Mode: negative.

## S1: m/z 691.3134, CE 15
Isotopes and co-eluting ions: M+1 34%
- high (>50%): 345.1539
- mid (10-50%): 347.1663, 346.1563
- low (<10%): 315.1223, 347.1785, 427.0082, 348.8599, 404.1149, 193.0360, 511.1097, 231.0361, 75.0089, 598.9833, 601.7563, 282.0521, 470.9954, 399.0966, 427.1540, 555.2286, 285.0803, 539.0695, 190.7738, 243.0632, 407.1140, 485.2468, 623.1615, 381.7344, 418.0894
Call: Possibly a dimer of the ion at 345.1539. Tentative formulas, best first: C39H47O11- 0.22; C32H51O16- 0.11. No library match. Elutes at 4.7 min.

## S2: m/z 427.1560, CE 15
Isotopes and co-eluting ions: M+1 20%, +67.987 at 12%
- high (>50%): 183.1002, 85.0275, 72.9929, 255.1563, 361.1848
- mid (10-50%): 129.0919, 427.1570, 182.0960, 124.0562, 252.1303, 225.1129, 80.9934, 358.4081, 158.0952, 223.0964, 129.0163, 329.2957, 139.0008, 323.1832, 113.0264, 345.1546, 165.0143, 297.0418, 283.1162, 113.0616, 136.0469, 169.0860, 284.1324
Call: Tentative composition C18H28NaO10-. This ion alone may not settle the call. Estimated probability 0.78. Elutes at 4.7 min.

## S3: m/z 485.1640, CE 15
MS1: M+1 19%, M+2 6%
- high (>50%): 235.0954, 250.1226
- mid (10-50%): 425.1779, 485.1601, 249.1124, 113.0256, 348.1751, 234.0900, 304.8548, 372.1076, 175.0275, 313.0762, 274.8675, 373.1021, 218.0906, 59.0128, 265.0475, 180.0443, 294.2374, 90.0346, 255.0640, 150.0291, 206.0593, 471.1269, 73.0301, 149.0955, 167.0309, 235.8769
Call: Tentative composition C22H29O12-. This scan alone may not settle the call. Elutes at 4.7 min.

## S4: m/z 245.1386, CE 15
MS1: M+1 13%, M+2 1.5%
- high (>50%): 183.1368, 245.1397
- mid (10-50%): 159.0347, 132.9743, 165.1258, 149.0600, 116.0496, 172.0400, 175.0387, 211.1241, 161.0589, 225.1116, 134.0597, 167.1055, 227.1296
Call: Losses from the precursor: H2O to 227.1296. Tentative composition C12H21O5-. Some main peaks are unassigned, so the spectrum may be mixed. Elutes at 4.7 min.

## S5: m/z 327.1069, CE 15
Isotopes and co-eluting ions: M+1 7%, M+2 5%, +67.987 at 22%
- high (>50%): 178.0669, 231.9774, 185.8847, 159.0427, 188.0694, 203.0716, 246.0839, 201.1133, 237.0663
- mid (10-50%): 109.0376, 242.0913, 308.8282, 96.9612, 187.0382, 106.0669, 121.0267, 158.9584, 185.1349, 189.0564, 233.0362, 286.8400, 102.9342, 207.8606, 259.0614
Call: Tentative composition C15H19O8-. This scan alone may not settle the call. Some main peaks are unassigned, so the spectrum may be mixed. Elutes at 4.7 min.

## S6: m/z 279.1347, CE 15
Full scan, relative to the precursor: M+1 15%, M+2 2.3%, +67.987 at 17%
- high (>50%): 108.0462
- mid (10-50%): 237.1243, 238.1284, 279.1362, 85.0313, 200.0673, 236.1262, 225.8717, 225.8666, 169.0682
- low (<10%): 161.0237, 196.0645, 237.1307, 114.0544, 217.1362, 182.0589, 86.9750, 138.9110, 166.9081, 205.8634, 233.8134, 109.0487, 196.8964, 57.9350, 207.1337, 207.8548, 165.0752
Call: Losses from the precursor: C2H2O to 237.1243. Tentative composition C14H19N2O4-. Estimated probability 0.54. Elutes at 4.8 min.

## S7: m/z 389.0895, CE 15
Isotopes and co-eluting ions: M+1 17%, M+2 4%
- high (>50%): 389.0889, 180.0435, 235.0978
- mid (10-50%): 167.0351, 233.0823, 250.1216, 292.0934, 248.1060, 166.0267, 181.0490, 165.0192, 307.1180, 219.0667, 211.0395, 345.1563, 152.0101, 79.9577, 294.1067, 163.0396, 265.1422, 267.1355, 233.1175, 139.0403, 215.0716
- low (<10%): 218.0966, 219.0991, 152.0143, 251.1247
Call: Peaks explained: 235.0978 C13H15O4-, 167.0351 C8H7O4-. Likely formula C16H22O9S ([M-H]-, ion C16H21O9S-). Estimated probability 0.70. Elutes at 4.9 min.
Ranked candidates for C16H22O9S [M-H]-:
0.10 COc1c(O)c(C)c(CC=C(C)CCC(=O)O)c(OS(=O)(=O)O)c1OC
0.90 other

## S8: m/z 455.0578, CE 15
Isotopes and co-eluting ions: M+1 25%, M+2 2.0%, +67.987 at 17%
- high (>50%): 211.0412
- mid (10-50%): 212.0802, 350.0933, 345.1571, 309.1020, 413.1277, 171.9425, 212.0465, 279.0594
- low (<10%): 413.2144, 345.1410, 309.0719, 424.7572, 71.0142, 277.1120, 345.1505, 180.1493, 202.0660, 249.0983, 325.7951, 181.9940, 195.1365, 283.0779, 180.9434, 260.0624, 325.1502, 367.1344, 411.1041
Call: Formula: undetermined. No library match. Elutes at 4.9 min.

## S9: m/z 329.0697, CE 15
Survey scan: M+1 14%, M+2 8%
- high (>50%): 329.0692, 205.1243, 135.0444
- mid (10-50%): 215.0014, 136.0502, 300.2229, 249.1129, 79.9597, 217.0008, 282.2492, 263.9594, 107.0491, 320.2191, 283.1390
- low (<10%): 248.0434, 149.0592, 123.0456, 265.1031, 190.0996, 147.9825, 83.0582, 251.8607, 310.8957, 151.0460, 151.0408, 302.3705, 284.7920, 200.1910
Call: Losses from the precursor: SO3 to 249.1129. Tentative composition C14H17O7S-. Estimated probability 0.54. Elutes at 5.0 min.

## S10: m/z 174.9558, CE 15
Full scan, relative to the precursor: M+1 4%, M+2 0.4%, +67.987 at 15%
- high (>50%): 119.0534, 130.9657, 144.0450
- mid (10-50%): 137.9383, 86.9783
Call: Likely inorganic or metal-containing ion. This scan alone may not settle the call. Estimated probability 0.78. Elutes at 5.0 min.

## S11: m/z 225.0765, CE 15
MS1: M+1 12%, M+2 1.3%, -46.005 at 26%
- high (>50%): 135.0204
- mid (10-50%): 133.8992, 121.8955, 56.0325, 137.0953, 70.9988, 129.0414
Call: Tentative composition C11H13O5-. This scan alone may not settle the call. Some main peaks are unassigned, so the spectrum may be mixed. Elutes at 5.0 min.

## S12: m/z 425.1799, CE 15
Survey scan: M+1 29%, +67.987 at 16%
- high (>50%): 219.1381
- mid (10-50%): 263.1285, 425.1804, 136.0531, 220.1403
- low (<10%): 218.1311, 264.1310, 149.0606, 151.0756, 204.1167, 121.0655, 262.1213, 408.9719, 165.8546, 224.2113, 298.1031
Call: Losses from the precursor: C6H10O5 to 263.1285. Likely formula C21H30O9 ([M-H]-, ion C21H29O9-). Estimated probability 0.78. Elutes at 5.1 min.
Ranked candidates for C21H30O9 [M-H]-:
0.44 gamma-CEHC Glc, Cc1c(OC2OC(CO)C(O)C(O)C2O)cc2c(c1C)OC(C)(CCC(=O)O)CC2
0.56 other

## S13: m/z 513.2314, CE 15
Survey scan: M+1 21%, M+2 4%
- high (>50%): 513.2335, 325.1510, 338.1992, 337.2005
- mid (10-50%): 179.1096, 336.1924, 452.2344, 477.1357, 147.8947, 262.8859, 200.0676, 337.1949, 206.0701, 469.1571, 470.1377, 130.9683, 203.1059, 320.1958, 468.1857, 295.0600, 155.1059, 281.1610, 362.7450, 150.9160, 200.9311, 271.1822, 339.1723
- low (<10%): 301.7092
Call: Losses from the precursor: C6H8O6 to 337.2005. Formula: undetermined. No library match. Elutes at 5.1 min.

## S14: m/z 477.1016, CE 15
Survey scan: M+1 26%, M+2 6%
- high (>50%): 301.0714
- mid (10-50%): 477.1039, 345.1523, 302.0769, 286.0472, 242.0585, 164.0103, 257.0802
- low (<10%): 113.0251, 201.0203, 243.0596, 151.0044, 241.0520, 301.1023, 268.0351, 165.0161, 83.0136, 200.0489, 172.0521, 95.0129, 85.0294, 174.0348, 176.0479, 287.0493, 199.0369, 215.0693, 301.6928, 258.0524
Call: Losses from the precursor: C6H8O6 to 301.0714. Peaks explained: 301.0714 C16H13O6-, 257.0802 C15H13O4-. Likely formula C22H22O12 ([M-H]-, ion C22H21O12-). Estimated probability 0.90. Elutes at 5.2 min.
Ranked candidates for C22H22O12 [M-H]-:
0.10 Hesperetin 7-O-glucuronide, COc1ccc(C2CC(=O)c3c(O)cc(OC4OC(C(=O)O)C(O)C(O)C4O)cc3O2)cc1O
0.90 other

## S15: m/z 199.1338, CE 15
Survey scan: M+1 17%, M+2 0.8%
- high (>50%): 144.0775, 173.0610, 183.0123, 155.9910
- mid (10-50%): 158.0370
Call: Tentative composition C11H19O3-. Some main peaks are unassigned, so the spectrum may be mixed. Elutes at 5.2 min.

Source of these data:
Mass spectrometer: Waters SYNAPT G2-S
